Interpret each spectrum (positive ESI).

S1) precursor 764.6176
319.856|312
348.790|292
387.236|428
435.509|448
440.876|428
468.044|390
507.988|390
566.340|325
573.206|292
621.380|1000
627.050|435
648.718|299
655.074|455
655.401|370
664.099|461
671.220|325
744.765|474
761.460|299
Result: No confident match or formula. The spectrum may be mixed. Retention 13.2 min. Energy setting: 15.

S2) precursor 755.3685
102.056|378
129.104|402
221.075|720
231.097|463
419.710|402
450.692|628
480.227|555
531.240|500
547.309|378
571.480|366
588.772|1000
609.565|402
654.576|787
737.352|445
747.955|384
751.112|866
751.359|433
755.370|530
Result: Unassigned. The spectrum may be mixed. Retention 13.6 min. Energy setting: 15.

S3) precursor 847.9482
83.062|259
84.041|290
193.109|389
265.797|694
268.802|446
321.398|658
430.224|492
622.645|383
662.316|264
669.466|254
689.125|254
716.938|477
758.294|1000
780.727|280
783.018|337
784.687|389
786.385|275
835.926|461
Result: Unassigned. The spectrum may be mixed. Retention 13.6 min. Energy setting: 15.

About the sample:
Acquired on: Waters SYNAPT G2-S
